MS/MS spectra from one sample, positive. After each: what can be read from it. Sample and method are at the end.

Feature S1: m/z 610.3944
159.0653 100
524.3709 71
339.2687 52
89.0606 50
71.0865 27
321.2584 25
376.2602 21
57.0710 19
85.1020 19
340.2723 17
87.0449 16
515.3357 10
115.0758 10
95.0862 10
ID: Ion formula probably C31H57NNaO9+. Another ion of the same compound would help confirm this. (p = 0.60). Eluted at 16.9 min.
Peak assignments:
57.0710 C4H9+
71.0865 C5H11+
85.1020 C6H13+
87.0449 C4H7O2+
95.0862 C7H11+
115.0758 C6H11O2+
159.0653 C7H11O4+
321.2584 C24H33+
339.2687 C22H36NaO+

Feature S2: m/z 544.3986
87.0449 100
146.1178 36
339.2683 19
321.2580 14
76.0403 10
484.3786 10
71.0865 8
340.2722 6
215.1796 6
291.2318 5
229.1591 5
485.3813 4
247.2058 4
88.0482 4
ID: Neutral losses: C2H4O2 to 484.3786. Ranked ion formulas (unconfirmed): C33H54NO5+, score 0.79. Assuming C33H54NO5+: main product ions: 484.3786 C31H50NO3+, 339.2683 C24H35O+, 321.2580 C24H33+, 291.2318 C19H31O2+, 247.2058 C17H27O+, 229.1591 C16H21O+, 215.1796 C16H23+, 146.1178 C7H16NO2+, 87.0449 C4H7O2+, 76.0403 C2H6NO2+, 71.0865 C5H11+. Eluted at 17.0 min.

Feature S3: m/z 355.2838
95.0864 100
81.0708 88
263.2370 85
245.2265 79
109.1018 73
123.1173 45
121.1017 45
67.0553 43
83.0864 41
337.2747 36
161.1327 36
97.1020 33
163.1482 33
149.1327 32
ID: C21H39O4+; most likely C21H38O4 as [M+H]+. No structure assigned. (p = 0.96). Eluted at 16.9 min.
Peak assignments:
67.0553 C5H7+
81.0708 C6H9+
83.0864 C6H11+
95.0864 C7H11+
97.1020 C7H13+
109.1018 C8H13+
121.1017 C9H13+
123.1173 C9H15+
149.1327 C11H17+
161.1327 C12H17+
163.1482 C12H19+
245.2265 C18H29+
263.2370 C18H31O+ loss of C3H8O3
337.2747 C21H37O3+ loss of H2O

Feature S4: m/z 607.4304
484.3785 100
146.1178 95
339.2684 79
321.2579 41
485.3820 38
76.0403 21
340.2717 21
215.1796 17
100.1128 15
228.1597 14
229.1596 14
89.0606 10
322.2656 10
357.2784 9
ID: C34H59N2O7+; most likely C34H55NO7 as [M+NH4]+. No structure assigned. Class: Steroids and steroid derivatives. (p = 0.81). Eluted at 16.8 min.
Peak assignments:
76.0403 C2H6NO2+
100.1128 C6H14N+
146.1178 C7H16NO2+
215.1796 C16H23+
228.1597 C12H22NO3+
229.1596 C16H21O+
321.2579 C24H33+
339.2684 C24H35O+
357.2784 C24H37O2+
484.3785 C31H50NO3+

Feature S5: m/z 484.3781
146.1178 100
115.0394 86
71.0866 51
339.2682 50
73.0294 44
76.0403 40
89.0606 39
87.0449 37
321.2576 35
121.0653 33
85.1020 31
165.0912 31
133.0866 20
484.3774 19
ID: Ion formula probably C31H50NO3+. Another ion of the same compound would help confirm this. (p = 0.88). Eluted at 16.9 min.
Peak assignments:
71.0866 C5H11+
73.0294 C3H5O2+
76.0403 C2H6NO2+
85.1020 C6H13+
87.0449 C4H7O2+
115.0394 C5H7O3+
121.0653 C8H9O+
146.1178 C7H16NO2+
165.0912 C10H13O2+
321.2576 C24H33+
339.2682 C24H35O+
484.3774 C31H50NO3+ (precursor)

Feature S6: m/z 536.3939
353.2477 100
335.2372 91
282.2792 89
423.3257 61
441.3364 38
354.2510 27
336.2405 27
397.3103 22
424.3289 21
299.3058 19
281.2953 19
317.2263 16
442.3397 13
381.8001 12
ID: Composition C31H54NO6+; not identified further. Much of the strong signal is not assigned to this ion. Eluted at 16.7 min.

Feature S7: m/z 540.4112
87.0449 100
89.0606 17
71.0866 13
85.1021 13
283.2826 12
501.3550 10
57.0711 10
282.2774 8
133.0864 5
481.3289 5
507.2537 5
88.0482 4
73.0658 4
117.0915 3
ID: C27H58NO9+; most likely C27H54O9 as [M+NH4]+. No structure assigned. (p = 0.89). Eluted at 16.9 min.
Peak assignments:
57.0711 C4H9+
71.0866 C5H11+
85.1021 C6H13+
87.0449 C4H7O2+
89.0606 C4H9O2+
133.0864 C6H13O3+

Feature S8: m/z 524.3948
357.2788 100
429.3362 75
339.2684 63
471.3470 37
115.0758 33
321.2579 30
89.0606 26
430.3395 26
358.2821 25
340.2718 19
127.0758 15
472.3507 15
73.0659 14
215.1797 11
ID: C30H54NO6+; most likely C30H50O6 as [M+NH4]+. No structure assigned. Eluted at 16.8 min.

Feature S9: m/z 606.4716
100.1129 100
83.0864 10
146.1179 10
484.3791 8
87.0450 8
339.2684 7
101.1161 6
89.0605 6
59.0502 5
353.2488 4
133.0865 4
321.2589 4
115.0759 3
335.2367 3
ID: By mass alone: 100.1129 C6H14N+, 89.0605 C4H9O2+, 87.0450 C4H7O2+, 83.0864 C6H11+. Eluted at 16.6 min.

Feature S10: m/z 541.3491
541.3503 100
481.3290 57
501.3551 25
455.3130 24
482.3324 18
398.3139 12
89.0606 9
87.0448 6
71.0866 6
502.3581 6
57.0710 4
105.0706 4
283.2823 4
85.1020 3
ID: C31H50NaO6+; most likely C31H50O6 as [M+Na]+. No structure assigned. Class: Steroids and steroid derivatives. (p = 0.84). Eluted at 16.8 min.
Peak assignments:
57.0710 C4H9+
71.0866 C5H11+
85.1020 C6H13+
87.0448 C4H7O2+
105.0706 C8H9+
455.3130 C27H44NaO4+ loss of C4H6O2
481.3290 C29H46NaO4+ loss of C2H4O2
541.3503 C31H50NaO6+ (precursor)

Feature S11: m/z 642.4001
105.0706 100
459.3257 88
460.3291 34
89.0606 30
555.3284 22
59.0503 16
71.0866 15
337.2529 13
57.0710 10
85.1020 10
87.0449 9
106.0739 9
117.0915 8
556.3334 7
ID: By mass alone: 105.0706 C8H9+, 89.0606 C4H9O2+, 87.0449 C4H7O2+, 85.1020 C6H13+, 71.0866 C5H11+, 59.0503 C3H7O+, 57.0710 C4H9+. Commonly read as 89.0606 (polyethylene glycol unit), though other structures fit. Eluted at 16.8 min.

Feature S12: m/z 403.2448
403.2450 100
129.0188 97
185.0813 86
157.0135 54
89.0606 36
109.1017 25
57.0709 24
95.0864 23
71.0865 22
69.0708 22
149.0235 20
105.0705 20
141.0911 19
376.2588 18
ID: C22H36NaO5+; most likely C22H36O5 as [M+Na]+. No structure assigned. Another ion of the same compound would help confirm this. (p = 0.78). Eluted at 16.7 min.
Peak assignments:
57.0709 C4H9+
69.0708 C5H9+
71.0865 C5H11+
95.0864 C7H11+
105.0705 C8H9+
109.1017 C8H13+
129.0188 C5H5O4+
141.0911 C8H13O2+
149.0235 C8H5O3+
157.0135 C6H5O5+
185.0813 C9H13O4+
403.2450 C22H36NaO5+ (precursor)

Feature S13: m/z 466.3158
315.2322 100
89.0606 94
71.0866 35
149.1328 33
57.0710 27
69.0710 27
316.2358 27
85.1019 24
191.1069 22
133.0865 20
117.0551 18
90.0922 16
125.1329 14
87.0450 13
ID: Ion formula probably C26H44NO6+. (p = 0.85). Eluted at 16.7 min.
Peak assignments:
57.0710 C4H9+
69.0710 C5H9+
71.0866 C5H11+
85.1019 C6H13+
87.0450 C4H7O2+
90.0922 C4H12NO+
117.0551 C5H9O3+
125.1329 C9H17+
149.1328 C11H17+
191.1069 C12H15O2+
315.2322 C21H31O2+

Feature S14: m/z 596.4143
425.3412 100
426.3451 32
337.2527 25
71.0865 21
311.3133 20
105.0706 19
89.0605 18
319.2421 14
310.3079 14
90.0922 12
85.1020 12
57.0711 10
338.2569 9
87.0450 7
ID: By mass alone: 105.0706 C8H9+, 90.0922 C4H12NO+, 89.0605 C4H9O2+, 87.0450 C4H7O2+, 85.1020 C6H13+, 71.0865 C5H11+. Commonly read as 89.0605 (polyethylene glycol unit), though other structures fit. Eluted at 16.8 min.

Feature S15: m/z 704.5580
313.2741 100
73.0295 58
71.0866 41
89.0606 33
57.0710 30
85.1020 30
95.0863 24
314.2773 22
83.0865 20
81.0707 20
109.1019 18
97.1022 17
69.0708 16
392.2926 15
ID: Probably PE O-34:1, C39H78NO7P, as [M+H]+. (p = 0.89). Eluted at 16.8 min.
Peak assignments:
57.0710 C4H9+
69.0708 C5H9+
71.0866 C5H11+
73.0295 C3H5O2+
81.0707 C6H9+
83.0865 C6H11+
85.1020 C6H13+
95.0863 C7H11+
97.1022 C7H13+
109.1019 C8H13+
313.2741 C19H37O3+
392.2926 C20H43NO4P+

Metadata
Organism or sample type: Fusarium fujikuroi
MS platform: Q Exactive
Study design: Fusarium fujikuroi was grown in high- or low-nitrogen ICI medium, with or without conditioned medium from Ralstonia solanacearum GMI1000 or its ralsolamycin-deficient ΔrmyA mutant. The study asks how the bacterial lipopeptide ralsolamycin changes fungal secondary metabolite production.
Treatment: unconditioned medium control
Medium: high-nitrogen ICI medium (60 mM NH4NO3)
Material: culture extract
Data set: Fusarium
